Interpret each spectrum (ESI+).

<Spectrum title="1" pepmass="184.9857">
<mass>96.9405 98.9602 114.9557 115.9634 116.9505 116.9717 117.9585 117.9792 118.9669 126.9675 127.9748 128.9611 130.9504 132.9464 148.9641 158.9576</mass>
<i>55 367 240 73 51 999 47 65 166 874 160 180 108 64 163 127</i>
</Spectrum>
Likely inorganic or metal-containing ion. Confidence 0.80. Elutes at 10.9 min.

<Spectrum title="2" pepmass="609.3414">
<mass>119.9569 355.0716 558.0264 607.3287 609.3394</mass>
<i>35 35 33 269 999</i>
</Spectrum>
Best ion formula, uncertain: C34H50NaO8+. A better scan would help confirm this. Elutes at 11.0 min.

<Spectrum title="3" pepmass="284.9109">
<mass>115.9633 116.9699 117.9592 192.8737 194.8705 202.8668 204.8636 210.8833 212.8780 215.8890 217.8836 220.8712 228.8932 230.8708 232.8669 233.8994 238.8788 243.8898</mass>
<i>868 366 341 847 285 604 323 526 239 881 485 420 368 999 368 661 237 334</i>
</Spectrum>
Likely inorganic or metal-containing ion. Confidence 0.80. Elutes at 10.6 min.

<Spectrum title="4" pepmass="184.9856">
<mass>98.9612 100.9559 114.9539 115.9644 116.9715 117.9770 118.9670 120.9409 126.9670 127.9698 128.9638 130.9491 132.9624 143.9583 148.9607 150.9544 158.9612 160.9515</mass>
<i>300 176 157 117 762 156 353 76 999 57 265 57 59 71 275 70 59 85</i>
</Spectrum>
Likely inorganic or metal-containing ion. Confidence 0.80. Elutes at 10.7 min.

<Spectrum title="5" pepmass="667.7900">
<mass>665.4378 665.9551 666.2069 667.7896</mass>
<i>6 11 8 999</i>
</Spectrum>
Likely inorganic or metal-containing ion. A better scan would help confirm this. Confidence 0.74. Elutes at 11.1 min.

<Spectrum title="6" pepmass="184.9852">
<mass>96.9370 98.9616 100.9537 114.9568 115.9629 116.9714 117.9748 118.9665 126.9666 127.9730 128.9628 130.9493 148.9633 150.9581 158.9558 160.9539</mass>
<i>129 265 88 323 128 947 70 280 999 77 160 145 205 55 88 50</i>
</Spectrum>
Likely inorganic or metal-containing ion. Confidence 0.80. Elutes at 10.7 min.

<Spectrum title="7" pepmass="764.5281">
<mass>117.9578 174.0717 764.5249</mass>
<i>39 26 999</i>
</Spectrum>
Best ion formula, uncertain: C43H75NO8P+. A better scan would help confirm this. Elutes at 10.7 min.

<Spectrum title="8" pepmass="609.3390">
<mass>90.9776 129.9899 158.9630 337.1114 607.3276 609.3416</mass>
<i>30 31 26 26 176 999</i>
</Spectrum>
Best ion formula, uncertain: C34H50NaO8+. A better scan would help confirm this. Elutes at 11.2 min.

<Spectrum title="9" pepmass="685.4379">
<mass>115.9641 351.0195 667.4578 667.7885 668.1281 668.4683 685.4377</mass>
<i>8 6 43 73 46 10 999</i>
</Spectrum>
Ion formula C42H63NaO4P+; adduct and structure open. Another ion of the same compound would help confirm this. Elutes at 11.2 min.

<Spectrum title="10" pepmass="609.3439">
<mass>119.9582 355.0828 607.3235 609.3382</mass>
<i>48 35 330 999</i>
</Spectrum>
Best ion formula, uncertain: C34H50NaO8+. A better scan would help confirm this. Elutes at 11.1 min.

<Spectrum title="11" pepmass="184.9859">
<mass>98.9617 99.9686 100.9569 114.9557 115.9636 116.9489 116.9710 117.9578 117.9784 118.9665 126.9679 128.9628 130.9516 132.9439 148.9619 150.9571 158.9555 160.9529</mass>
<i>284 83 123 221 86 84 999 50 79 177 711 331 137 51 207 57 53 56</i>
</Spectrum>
Likely inorganic or metal-containing ion. Confidence 0.80. Elutes at 11.0 min.

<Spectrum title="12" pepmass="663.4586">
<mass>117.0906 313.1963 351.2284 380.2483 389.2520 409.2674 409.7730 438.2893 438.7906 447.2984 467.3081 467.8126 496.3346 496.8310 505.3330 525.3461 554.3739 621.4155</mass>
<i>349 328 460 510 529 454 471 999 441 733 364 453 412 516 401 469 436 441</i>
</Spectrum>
Ion formula C42H64O4P+; adduct and structure open. A better scan would help confirm this. Elutes at 11.2 min.

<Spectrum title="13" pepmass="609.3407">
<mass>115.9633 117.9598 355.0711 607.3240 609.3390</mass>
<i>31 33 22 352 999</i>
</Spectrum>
Likely siloxane background ion. A better scan would help confirm this. Confidence 0.91. Elutes at 10.9 min.

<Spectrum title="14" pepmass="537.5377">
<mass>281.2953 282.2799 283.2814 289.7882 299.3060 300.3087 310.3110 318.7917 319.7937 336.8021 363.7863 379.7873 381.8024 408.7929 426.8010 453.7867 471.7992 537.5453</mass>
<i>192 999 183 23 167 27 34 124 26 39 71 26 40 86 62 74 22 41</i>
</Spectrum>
[M+H]+ of C34H68N2O2; a weak lead is N-[2-(hexadecanoylamino)ethyl]hexadecanamide, CCCCCCCCCCCCCCCC(=O)NCCNC(=O)CCCCCCCCCCCCCCC or something close to it. Confidence 0.65. Elutes at 11.2 min.
Assigned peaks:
299.3060 C18H39N2O+
282.2799 C18H36NO+
281.2953 C18H37N2+
Possible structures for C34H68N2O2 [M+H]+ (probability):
N-[2-(hexadecanoylamino)ethyl]hexadecanamide, CCCCCCCCCCCCCCCC(=O)NCCNC(=O)CCCCCCCCCCCCCCC, p=65%
something else, p=35%

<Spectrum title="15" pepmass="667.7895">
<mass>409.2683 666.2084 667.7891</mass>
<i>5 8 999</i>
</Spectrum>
Likely inorganic or metal-containing ion. A better scan would help confirm this. Confidence 0.75. Elutes at 11.2 min.

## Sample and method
Sample origin: Homo sapiens
Acquired on: maXis
Treatment: after probiotic supplement
Material: rectal swab
Method: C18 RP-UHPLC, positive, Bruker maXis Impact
Clinical group: pregnant
Study: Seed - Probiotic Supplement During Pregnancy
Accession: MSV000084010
